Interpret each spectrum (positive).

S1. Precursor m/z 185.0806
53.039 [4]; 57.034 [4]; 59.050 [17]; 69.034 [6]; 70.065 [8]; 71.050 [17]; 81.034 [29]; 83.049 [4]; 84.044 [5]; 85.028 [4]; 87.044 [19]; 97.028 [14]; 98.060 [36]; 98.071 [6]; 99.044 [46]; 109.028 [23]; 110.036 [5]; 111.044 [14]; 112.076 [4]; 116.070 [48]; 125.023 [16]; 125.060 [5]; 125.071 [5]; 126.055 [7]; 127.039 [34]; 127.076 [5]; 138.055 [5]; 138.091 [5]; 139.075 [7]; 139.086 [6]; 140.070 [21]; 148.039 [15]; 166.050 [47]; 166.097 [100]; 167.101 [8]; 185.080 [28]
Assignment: C9H13O4+; most likely C9H12O4 as [M+H]+. No structure assigned. RT = 28 s

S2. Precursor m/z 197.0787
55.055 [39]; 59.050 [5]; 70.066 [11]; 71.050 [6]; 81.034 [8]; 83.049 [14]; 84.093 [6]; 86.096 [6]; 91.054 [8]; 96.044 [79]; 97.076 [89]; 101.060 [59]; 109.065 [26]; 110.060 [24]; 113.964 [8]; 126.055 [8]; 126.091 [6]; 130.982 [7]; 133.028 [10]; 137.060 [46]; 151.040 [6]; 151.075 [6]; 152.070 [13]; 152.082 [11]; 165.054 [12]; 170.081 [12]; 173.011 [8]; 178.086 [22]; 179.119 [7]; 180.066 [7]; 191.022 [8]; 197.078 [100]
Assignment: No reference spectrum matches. Formula: undetermined. By mass alone: 152.082 C7H10N3O+, 152.070 C8H10NO2+, 126.055 C6H8NO2+, 101.060 C5H9O2+, 83.049 C5H7O+, 55.055 C4H7+. RT = 30 s

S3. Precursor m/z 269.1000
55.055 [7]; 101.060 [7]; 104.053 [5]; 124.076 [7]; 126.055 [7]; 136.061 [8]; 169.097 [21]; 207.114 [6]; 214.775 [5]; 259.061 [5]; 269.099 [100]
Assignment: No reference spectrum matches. Formula: undetermined. By mass alone: 136.061 C5H6N5+, 126.055 C6H8NO2+, 124.076 C7H10NO+, 101.060 C5H9O2+, 55.055 C4H7+. RT = 35 s

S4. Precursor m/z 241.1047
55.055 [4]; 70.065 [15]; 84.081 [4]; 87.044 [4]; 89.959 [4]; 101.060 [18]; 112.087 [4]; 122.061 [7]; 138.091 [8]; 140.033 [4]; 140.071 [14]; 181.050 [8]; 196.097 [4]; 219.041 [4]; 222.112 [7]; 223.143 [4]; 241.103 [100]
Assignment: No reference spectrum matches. Formula: undetermined. By mass alone: 138.091 C8H12NO+, 112.087 C5H10N3+, 101.060 C5H9O2+, 87.044 C4H7O2+, 84.081 C5H10N+, 70.065 C4H8N+, 55.055 C4H7+. RT = 30 s

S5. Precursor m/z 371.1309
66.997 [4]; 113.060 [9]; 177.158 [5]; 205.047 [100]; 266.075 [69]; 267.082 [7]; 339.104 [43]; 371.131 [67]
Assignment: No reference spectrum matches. Tentative formulas, best first: C15H24NaO9+ (80% of fragment height). The first would be C15H24O9 as [M+Na]+. Assuming C15H24NaO9+: peaks explained: 339.104 C14H20NaO8+, 205.047 C9H10NaO4+, 113.060 C6H9O2+. Losses from the precursor: CH4O to 339.104. RT = 34 s

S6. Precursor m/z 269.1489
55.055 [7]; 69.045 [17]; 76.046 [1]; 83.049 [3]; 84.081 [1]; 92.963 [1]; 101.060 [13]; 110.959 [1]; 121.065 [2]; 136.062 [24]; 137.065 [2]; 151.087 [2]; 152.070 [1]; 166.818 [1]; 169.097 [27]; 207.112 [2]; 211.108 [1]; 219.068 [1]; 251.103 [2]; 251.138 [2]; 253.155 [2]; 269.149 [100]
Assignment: Ion formula probably C13H21N2O4+. A better scan would help confirm this. Confidence 0.79. RT = 28 s.
Fragment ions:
269.149 = precursor
251.138 = C13H19N2O3+
211.108 = C10H15N2O3+
207.112 = C11H15N2O2+
169.097 = C8H13N2O2+
152.070 = C8H10NO2+
151.087 = C8H11N2O+
121.065 = C8H9O+
101.060 = C5H9O2+
84.081 = C5H10N+
83.049 = C5H7O+
69.045 = C3H5N2+
55.055 = C4H7+

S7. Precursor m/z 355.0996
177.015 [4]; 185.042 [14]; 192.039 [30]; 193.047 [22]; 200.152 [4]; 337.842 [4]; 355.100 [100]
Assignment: [M+Na]+ of C14H20O9; a weak lead is Leonuriside A, COc1cc(O)cc(OC)c1OC1OC(CO)C(O)C(O)C1O or something close to it. Confidence 0.52. RT = 32 s.
Fragment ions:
355.100 = precursor
193.047 = C8H10NaO4+
192.039 = C8H9NaO4+•
185.042 = C6H10NaO5+
Possible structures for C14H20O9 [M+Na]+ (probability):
Leonuriside A, COc1cc(O)cc(OC)c1OC1OC(CO)C(O)C(O)C1O 0.32
Koaburaside, COc1cc(OC2OC(CO)C(O)C(O)C2O)cc(OC)c1O 0.16
something else 0.52

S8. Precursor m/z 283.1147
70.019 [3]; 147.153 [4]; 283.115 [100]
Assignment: Ion formula probably C12H20NaO6+. This ion alone may not settle the call. RT = 34 s

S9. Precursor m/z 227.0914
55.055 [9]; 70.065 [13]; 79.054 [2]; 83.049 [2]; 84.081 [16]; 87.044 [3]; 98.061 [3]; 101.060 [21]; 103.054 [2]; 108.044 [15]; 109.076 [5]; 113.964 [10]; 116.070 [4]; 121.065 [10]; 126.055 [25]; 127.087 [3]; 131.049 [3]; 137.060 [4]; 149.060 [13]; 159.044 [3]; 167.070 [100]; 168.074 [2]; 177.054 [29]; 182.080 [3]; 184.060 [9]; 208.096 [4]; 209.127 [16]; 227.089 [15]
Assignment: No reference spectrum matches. Formula: undetermined. Losses from the precursor: C2H4O2 to 167.070. By mass alone: 167.070 C9H11O3+, 121.065 C8H9O+, 108.044 C6H6NO+, 101.060 C5H9O2+, 84.081 C5H10N+, 70.065 C4H8N+, 55.055 C4H7+. RT = 28 s

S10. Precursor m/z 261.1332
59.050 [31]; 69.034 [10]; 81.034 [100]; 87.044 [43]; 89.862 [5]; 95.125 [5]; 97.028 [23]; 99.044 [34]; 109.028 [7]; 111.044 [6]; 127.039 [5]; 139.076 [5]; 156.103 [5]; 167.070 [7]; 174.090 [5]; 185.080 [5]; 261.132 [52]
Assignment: C12H21O6+; most likely C12H20O6 as [M+H]+. No structure assigned. Confidence 0.85. RT = 29 s.
Fragment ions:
261.132 = precursor
185.080 = C9H13O4+
167.070 = C9H11O3+
139.076 = C8H11O2+
127.039 = C6H7O3+
111.044 = C6H7O2+
109.028 = C6H5O2+
99.044 = C5H7O2+
97.028 = C5H5O2+
87.044 = C4H7O2+
81.034 = C5H5O+
69.034 = C4H5O+
59.050 = C3H7O+

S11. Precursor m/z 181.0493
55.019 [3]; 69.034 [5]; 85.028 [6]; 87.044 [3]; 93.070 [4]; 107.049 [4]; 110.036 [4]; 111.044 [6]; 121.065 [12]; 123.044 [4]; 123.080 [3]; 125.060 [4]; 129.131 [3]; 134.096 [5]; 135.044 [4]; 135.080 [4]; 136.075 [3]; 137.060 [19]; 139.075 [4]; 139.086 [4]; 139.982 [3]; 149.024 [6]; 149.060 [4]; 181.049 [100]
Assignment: C9H9O4+; most likely C9H8O4 as [M+H]+. No structure assigned. Confidence 0.74. RT = 33 s.
Fragment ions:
181.049 = precursor
149.024 = C8H5O3+
137.060 = C8H9O2+
135.044 = C8H7O2+
125.060 = C7H9O2+
123.044 = C7H7O2+
111.044 = C6H7O2+
110.036 = C6H6O2+•
107.049 = C7H7O+
93.070 = C7H9+
85.028 = C4H5O2+
69.034 = C4H5O+
55.019 = C3H3O+

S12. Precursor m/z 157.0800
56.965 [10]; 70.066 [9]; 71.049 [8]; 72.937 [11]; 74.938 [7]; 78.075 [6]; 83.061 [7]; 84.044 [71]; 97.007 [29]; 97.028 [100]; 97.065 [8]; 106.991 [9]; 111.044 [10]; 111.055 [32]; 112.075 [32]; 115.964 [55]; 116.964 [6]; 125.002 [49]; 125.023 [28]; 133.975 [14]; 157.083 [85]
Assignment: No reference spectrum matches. Formula: undetermined. By mass alone: 83.061 C4H7N2+, 70.066 C4H8N+. RT = 36 s

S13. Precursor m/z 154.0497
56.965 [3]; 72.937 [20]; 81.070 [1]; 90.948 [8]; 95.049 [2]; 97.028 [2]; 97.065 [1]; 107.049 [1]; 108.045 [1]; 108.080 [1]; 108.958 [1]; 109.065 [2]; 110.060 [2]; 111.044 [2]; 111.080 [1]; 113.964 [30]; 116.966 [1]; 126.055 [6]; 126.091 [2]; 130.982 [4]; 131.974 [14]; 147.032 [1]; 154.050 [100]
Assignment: Likely inorganic or metal-containing ion. Confidence 0.80. RT = 32 s

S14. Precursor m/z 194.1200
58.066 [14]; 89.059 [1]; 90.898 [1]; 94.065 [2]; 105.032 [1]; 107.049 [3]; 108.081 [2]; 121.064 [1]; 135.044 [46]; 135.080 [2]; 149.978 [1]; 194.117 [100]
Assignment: C11H16NO2+; most likely C11H15NO2 as [M+H]+. No structure assigned. Confidence 0.81. RT = 35 s.
Fragment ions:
194.117 = precursor
135.044 = C8H7O2+
107.049 = C7H7O+
94.065 = C6H8N+
58.066 = C3H8N+
Possible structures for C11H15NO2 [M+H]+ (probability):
Butyl 4-aminobenzoate, CCCCOC(=O)c1ccc(N)cc1 0.20
pentyl pyridine-4-carboxylate, CCCCCOC(=O)c1ccncc1 0.04
something else 0.76

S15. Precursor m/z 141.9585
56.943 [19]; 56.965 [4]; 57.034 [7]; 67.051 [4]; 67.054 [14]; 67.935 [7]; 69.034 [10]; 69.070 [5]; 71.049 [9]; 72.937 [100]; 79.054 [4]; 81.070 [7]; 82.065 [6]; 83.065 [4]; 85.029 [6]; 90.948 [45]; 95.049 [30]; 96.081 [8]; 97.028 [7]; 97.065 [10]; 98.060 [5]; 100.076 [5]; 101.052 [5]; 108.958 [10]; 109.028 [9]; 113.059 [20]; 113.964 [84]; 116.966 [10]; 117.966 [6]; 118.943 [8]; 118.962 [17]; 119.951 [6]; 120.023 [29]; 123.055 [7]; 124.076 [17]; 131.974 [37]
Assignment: Reads as iron adduct ion (FeC3H4NO2+). Confidence 0.97. RT = 35 s

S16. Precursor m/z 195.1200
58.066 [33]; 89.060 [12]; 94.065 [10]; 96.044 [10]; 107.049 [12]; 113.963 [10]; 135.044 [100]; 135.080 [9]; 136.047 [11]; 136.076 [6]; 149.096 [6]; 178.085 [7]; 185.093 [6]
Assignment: Ion formula probably C11H16NO2+. What was isolated is the M+1 isotope of that ion. Confidence 0.60. RT = 34 s

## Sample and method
Source: Homo sapiens
Acquired on: Q Exactive
Preparation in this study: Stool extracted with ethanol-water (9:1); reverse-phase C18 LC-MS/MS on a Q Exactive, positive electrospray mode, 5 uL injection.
Run details: extract: ethanol-water (9:1); treatment: baseline (normal sleep); material: stool; method: C18 reverse phase, positive mode, Q Exactive; time: visit 2
Dataset: ONR Primary - Stool
Tags: metabolomics, GNPS, Humans, Sleep
